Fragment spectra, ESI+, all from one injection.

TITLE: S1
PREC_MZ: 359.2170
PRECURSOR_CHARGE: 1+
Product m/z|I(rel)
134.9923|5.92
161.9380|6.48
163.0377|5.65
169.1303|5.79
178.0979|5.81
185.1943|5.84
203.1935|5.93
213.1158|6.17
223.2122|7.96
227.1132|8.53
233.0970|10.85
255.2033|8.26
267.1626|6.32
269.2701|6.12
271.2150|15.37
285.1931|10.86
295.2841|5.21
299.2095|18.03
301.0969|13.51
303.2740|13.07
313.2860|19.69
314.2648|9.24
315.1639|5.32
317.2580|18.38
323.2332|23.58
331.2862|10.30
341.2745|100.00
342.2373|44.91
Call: Composition C17H31N2O6+; not identified further. This ion alone may not settle the call. Eluted at 236 s.

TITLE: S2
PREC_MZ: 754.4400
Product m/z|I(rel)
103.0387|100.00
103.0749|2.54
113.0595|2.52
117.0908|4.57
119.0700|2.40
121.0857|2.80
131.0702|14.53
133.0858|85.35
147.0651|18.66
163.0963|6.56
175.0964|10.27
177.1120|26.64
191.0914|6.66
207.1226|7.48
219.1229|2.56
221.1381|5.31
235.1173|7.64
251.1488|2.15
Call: Ion C32H68NO18+, likely [M+NH4]+ of C32H64O18; structure open. Eluted at 134 s.
Peaks: 103.0387 C4H7O3+; 117.0908 C6H13O2+; 131.0702 C6H11O3+; 133.0858 C6H13O3+; 147.0651 C6H11O4+; 163.0963 C7H15O4+; 175.0964 C8H15O4+; 177.1120 C8H17O4+; 191.0914 C8H15O5+; 207.1226 C9H19O5+; 221.1381 C10H21O5+; 235.1173 C10H19O6+

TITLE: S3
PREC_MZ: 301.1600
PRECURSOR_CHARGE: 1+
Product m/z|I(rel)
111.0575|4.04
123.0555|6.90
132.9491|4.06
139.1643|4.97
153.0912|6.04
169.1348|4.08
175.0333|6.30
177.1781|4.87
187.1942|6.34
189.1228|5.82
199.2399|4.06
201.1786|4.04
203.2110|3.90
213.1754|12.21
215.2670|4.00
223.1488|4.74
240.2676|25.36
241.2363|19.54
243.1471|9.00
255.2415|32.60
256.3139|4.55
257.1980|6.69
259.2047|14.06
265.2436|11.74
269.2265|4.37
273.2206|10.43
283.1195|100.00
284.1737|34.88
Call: Small ions: 153.0912 C9H13O2+, 123.0555 C6H7N2O+. Eluted at 222 s.

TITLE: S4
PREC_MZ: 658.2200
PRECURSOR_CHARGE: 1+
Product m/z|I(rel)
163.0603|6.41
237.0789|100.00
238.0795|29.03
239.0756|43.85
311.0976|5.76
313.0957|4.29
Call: Ranked ion formulas (unconfirmed): C29H37N3NaO13+ (97% of fragment height). Eluted at 1004 s.

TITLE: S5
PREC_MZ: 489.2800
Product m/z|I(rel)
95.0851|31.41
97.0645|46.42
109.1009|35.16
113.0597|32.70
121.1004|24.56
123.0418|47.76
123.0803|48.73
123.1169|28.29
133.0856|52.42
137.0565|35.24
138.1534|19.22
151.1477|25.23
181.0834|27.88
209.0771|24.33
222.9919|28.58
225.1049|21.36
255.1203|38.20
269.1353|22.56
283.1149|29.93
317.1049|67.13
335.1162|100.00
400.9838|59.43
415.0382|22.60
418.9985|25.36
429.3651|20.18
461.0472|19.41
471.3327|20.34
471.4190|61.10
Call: Small ions: 151.1477 C11H19+, 133.0856 C6H13O3+, 123.1169 C9H15+, 123.0803 C8H11O+, 121.1004 C9H13+, 113.0597 C6H9O2+, 109.1009 C8H13+, 97.0645 C6H9O+, 95.0851 C7H11+. Often a marker: 133.0856 (polyethylene glycol unit); isomers are possible. Eluted at 665 s.

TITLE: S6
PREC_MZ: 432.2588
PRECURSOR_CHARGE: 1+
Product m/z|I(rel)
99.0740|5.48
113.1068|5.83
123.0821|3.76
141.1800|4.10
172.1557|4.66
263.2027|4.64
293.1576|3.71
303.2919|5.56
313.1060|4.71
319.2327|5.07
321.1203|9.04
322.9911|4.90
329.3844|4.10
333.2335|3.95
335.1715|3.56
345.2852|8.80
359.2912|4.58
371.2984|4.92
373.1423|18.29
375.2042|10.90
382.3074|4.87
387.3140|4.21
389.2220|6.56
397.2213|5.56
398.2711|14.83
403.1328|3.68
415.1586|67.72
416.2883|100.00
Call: Precursor loses H2S to 398.2711. Small ions: 113.1068 C6H13N2+. Eluted at 59 s.

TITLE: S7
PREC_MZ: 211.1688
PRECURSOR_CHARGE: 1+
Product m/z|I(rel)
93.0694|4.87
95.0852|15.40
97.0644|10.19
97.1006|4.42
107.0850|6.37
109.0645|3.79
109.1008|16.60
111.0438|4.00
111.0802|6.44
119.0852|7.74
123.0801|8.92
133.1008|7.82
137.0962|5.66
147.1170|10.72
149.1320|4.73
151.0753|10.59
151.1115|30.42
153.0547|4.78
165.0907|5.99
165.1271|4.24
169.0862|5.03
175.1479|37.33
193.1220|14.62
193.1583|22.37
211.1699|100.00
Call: Ion C13H23O2+, likely [M+H]+ of C13H22O2; structure open. Eluted at 593 s.
Peaks: 93.0694 C7H9+ (loss of C6H14O2); 95.0852 C7H11+ (loss of C6H12O2); 97.0644 C6H9O+ (loss of C7H14O); 97.1006 C7H13+ (loss of C6H10O2); 107.0850 C8H11+ (loss of C5H12O2); 109.0645 C7H9O+ (loss of C6H14O); 109.1008 C8H13+ (loss of C5H10O2); 111.0438 C6H7O2+ (loss of C7H16); 111.0802 C7H11O+ (loss of C6H12O); 123.0801 C8H11O+ (loss of C5H12O); 133.1008 C10H13+ (loss of C3H10O2); 137.0962 C9H13O+ (loss of C4H10O); 147.1170 C11H15+ (loss of C2H8O2); 149.1320 C11H17+ (loss of C2H6O2); 151.1115 C10H15O+ (loss of C3H8O); 165.1271 C11H17O+ (loss of C2H6O); 175.1479 C13H19+ (loss of 2 H2O); 193.1583 C13H21O+ (loss of H2O); 211.1699 precursor

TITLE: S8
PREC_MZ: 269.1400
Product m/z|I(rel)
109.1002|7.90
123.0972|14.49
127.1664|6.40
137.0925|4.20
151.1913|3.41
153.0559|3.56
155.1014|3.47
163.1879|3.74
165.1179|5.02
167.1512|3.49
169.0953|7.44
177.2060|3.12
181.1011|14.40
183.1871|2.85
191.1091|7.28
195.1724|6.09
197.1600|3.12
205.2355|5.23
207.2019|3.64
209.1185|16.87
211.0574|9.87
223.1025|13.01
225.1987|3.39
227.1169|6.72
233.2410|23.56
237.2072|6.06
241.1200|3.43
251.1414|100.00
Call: Precursor loses C2H4O2 to 209.1185. Small ions: 109.1002 C8H13+. Eluted at 181 s.

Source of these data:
MS platform: LTQ Velos ETD
Method: LC-MS/MS lipidomics, positive mode
Run type: pooled QC
Study: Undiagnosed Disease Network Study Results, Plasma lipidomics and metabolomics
